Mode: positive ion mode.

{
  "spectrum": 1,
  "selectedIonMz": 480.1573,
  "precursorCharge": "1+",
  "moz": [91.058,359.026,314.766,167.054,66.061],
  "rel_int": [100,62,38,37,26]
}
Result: Reads as siloxane background ion. A better scan would help confirm this. (p = 0.93). Observed at 4.3 min.

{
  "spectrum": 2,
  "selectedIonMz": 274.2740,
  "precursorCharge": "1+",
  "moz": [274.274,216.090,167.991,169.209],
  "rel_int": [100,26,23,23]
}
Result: Best ion formula, uncertain: C16H36NO2+. Observed at 4.4 min.

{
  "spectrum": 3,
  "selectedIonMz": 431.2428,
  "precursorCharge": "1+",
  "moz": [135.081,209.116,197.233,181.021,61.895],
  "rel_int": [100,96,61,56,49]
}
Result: Best ion formula, uncertain: C25H35O6+. Observed at 4.3 min.

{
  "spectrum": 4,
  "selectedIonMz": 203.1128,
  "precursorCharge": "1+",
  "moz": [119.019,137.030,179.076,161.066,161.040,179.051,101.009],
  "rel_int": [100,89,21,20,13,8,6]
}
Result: Probably not a sample metabolite as such: magnesium adduct ion, MgC8H19O4+. (p = 0.80). Observed at 4.6 min.

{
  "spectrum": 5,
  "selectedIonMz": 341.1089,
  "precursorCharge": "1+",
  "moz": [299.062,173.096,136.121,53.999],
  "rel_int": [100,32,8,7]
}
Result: Reads as siloxane background ion. (p = 0.95). Observed at 4.5 min.

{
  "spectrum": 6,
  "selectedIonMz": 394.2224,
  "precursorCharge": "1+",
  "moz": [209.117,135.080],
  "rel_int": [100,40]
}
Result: [M+NH4]+ of C21H28O6, probably Bisphenol A bis(2,3-dihydroxypropyl) ether, CC(C)(c1ccc(OCC(O)CO)cc1)c1ccc(OCC(O)CO)cc1. Likely class: Benzene and substituted derivatives. (p = 0.81). Observed at 4.5 min.
Assigned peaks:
  m/z 135.080 C9H11O+
  m/z 209.117 C12H17O3+ (piece *C(C)(C)c1ccc(OCC(O)CO)cc1)
Ranked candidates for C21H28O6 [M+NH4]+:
  Bisphenol A bis(2,3-dihydroxypropyl) ether, CC(C)(c1ccc(OCC(O)CO)cc1)c1ccc(OCC(O)CO)cc1: 0.81
  other: 0.19

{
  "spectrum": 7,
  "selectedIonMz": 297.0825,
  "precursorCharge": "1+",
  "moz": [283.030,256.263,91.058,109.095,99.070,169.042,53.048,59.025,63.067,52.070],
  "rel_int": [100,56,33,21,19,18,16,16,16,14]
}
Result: Reads as metal adduct ion. A better scan would help confirm this. (p = 0.75). Observed at 4.6 min.

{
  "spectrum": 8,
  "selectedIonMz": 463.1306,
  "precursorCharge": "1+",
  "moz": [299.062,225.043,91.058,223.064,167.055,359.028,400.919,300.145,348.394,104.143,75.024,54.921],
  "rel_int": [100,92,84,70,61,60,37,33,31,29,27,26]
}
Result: Best ion formula, uncertain: C23H22F3N2O3S+. Likely class: Organooxygen compounds. (p = 0.90). Observed at 4.5 min.
Assigned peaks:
  m/z 91.058 C4H11S+
  m/z 167.055 C6H12FO2S+
  m/z 299.062 C16H13NO3S+•

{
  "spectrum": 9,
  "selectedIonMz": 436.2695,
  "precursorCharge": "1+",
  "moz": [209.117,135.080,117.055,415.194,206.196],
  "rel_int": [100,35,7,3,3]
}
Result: [M+NH4]+ of C24H34O6, probably CC(C)OCC(O)COc1ccc(C(C)(C)c2ccc(OCC(O)CO)cc2)cc1. Likely class: Benzene and substituted derivatives. (p = 0.78). Observed at 4.5 min.
Assigned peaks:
  m/z 117.055 C5H9O3+
  m/z 135.080 C9H11O+
  m/z 209.117 C12H17O3+
Ranked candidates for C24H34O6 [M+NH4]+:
  CC(C)OCC(O)COc1ccc(C(C)(C)c2ccc(OCC(O)CO)cc2)cc1: 0.78
  other: 0.22

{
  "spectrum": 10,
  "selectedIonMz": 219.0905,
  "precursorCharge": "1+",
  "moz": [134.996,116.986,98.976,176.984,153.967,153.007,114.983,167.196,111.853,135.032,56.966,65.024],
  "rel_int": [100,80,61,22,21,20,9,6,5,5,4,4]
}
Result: Probably not a sample metabolite as such: calcium adduct ion, CaC8H19O4+. (p = 0.91). Observed at 4.3 min.

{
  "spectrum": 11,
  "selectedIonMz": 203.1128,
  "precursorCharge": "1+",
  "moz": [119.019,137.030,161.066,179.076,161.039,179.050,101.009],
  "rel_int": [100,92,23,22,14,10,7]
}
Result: Probably not a sample metabolite as such: magnesium adduct ion, MgC8H19O4+. (p = 0.80). Observed at 4.4 min.

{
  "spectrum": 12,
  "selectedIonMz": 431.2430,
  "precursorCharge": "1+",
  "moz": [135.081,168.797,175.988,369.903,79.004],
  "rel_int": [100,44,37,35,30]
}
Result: Ion formula C25H35O6+; adduct and structure open. A better scan would help confirm this. Observed at 4.4 min.

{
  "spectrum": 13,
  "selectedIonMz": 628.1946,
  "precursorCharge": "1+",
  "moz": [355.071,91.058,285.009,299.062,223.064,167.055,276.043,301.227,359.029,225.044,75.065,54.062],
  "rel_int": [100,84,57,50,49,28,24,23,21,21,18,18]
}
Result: Reads as siloxane background ion. (p = 0.95). Observed at 4.4 min.

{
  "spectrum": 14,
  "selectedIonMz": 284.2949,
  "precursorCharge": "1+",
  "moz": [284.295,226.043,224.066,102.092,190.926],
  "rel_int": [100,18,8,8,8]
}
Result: Best ion formula, uncertain: C18H38NO+. Observed at 4.5 min.

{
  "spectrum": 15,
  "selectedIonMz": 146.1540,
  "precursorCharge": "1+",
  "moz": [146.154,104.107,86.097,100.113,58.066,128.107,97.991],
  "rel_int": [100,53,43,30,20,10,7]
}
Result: C8H20NO+; most likely C8H19NO as [M+H]+. No structure assigned. Likely class: Organonitrogen compounds. (p = 0.90). Observed at 4.5 min.
Assigned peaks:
  m/z 58.066 C3H8N+ (loss of C5H12O)
  m/z 86.097 C5H12N+ (loss of C3H8O)
  m/z 100.113 C6H14N+ (loss of C2H6O)
  m/z 104.107 C5H14NO+ (loss of C3H6)
  m/z 146.154 C8H20NO+ precursor
Ranked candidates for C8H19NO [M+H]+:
  N-ethyl-N-propylpropan-1-amine oxide, CCC[N+]([O-])(CC)CCC: 0.31
  CCCC[N+](C)([O-])CCC (in silico): 0.06
  other: 0.63

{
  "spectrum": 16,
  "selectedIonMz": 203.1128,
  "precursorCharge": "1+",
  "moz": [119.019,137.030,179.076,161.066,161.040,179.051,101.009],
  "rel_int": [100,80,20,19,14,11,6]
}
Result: Probably not a sample metabolite as such: magnesium adduct ion, MgC8H19O4+. (p = 0.80). Observed at 4.3 min.

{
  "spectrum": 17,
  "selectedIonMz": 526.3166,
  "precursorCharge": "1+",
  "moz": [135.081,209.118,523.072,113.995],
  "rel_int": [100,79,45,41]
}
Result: C31H44NO6+; most likely C31H40O6 as [M+NH4]+. No structure assigned. Likely class: Benzene and substituted derivatives. A better scan would help confirm this. (p = 0.87). Observed at 4.4 min.
Assigned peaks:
  m/z 113.995 C4H2O4+•
  m/z 135.081 C9H11O+
  m/z 209.118 C12H17O3+
Ranked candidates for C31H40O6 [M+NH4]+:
  CC(C)OCC(O)COc1ccc(C(C)(C)c2ccc(OCC(O)COCc3ccccc3)cc2)cc1 (in silico): 0.17
  other: 0.83

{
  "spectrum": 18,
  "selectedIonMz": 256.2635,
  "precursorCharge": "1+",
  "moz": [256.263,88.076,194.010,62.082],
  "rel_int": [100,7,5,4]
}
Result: C16H34NO+; most likely C16H33NO as [M+H]+. No structure assigned. Observed at 4.3 min.

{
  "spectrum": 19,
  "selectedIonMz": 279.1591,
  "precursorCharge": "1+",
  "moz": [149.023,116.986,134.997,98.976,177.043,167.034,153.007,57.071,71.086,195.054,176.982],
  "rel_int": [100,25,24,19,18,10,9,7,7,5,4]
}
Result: [M+H]+ of C16H22O4; best candidate, uncertain: MEHP, CCCCC(CC)COC(=O)c1ccccc1C(=O)O. Likely class: Benzene and substituted derivatives. (p = 0.55). Observed at 4.5 min.
Assigned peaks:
  m/z 57.071 C4H9+
  m/z 71.086 C5H11+
  m/z 149.023 C8H5O3+
  m/z 167.034 C8H7O4+
Ranked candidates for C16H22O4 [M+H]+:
  MEHP, CCCCC(CC)COC(=O)c1ccccc1C(=O)O: 0.55
  Dibutyl phthalate, CCCCOC(=O)c1ccccc1C(=O)OCCCC: 0.08
  Octyl hydrogen phthalate, CCCCCCCCOC(=O)c1ccccc1C(=O)O: 0.06
  Diisobutyl phthalate, CC(C)COC(=O)c1ccccc1C(=O)OCC(C)C: 0.04
  other: 0.27

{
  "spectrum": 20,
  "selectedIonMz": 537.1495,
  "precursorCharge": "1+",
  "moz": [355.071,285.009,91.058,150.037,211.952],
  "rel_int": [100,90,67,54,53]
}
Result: Reads as siloxane background ion. A better scan would help confirm this. (p = 0.93). Observed at 4.3 min.

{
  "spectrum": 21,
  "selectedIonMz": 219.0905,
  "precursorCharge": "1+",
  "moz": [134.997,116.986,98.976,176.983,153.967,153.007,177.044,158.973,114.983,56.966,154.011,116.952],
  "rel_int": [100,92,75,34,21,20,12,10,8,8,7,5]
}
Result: Probably not a sample metabolite as such: calcium adduct ion, CaC8H19O4+. (p = 0.91). Observed at 4.5 min.

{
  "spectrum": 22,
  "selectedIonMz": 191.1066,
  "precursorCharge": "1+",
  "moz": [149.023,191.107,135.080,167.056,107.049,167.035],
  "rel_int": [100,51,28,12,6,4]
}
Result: Ion formula C12H15O2+; adduct and structure open. This ion alone may not settle the call. Much of the strong signal is not assigned to this ion. Observed at 4.4 min.

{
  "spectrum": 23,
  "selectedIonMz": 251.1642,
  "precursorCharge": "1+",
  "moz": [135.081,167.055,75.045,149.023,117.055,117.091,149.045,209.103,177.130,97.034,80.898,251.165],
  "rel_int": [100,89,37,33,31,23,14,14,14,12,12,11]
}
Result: Best ion formula, uncertain: C15H23O3+. (p = 0.76). Observed at 4.3 min.
Assigned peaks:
  m/z 75.045 C3H7O2+
  m/z 117.055 C5H9O3+
  m/z 117.091 C6H13O2+
  m/z 135.081 C9H11O+
  m/z 251.165 C15H23O3+ precursor

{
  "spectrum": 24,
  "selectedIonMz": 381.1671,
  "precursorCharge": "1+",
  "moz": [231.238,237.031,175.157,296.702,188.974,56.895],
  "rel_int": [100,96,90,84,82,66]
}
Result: Ion formula C21H26NaO5+; adduct and structure open. This ion alone may not settle the call. Much of the strong signal is not assigned to this ion. Observed at 4.5 min.

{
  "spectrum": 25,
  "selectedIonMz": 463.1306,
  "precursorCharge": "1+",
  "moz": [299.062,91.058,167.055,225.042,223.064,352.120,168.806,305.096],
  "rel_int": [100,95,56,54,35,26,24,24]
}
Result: Best ion formula, uncertain: C23H22F3N2O3S+. Likely class: Organooxygen compounds. (p = 0.90). Observed at 4.4 min.
Assigned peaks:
  m/z 91.058 C4H11S+
  m/z 167.055 C6H12FO2S+
  m/z 299.062 C16H13NO3S+•
  m/z 305.096 C15H17N2O3S+
  m/z 352.120 C18H20F2NO2S+

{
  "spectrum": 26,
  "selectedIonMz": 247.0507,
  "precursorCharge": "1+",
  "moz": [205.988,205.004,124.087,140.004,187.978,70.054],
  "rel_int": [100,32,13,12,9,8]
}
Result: Reads as inorganic or metal-containing ion. A better scan would help confirm this. (p = 0.78). Observed at 4.4 min.

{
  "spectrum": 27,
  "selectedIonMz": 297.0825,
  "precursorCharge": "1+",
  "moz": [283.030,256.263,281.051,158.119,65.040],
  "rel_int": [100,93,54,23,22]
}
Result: Reads as metal adduct ion. A better scan would help confirm this. (p = 0.75). Observed at 4.3 min.

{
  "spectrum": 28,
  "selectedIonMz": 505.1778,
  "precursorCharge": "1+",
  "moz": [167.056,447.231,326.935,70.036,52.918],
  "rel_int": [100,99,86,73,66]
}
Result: Best ion formula, uncertain: C18H33O16+. Much of the strong signal is not assigned to this ion. Observed at 4.4 min.

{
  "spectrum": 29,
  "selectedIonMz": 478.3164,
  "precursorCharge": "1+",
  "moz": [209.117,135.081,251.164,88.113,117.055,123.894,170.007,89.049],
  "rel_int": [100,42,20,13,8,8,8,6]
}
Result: [M+NH4]+ of C27H40O6; a weak lead is CC(C)OCC(O)COc1ccc(C(C)(C)c2ccc(OCC(O)COC(C)C)cc2)cc1 or something close to it. Likely class: Benzene and substituted derivatives. (p = 0.51). Observed at 4.5 min.
Assigned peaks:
  m/z 117.055 C5H9O3+
  m/z 135.081 C9H11O+
  m/z 209.117 C12H17O3+
  m/z 251.164 C15H23O3+
Ranked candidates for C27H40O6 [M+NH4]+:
  CC(C)OCC(O)COc1ccc(C(C)(C)c2ccc(OCC(O)COC(C)C)cc2)cc1: 0.41
  other: 0.59

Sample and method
Organism or sample type: Homo sapiens
Instrument: Thermo Scientific Q Exactive Orbitrap
Clinical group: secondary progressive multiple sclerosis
Material: cerebrospinal fluid
Treatment: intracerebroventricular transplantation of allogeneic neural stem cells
Time: 1 month after transplantation
Method: lipidomics positive mode
This injection: time group: FU1
Data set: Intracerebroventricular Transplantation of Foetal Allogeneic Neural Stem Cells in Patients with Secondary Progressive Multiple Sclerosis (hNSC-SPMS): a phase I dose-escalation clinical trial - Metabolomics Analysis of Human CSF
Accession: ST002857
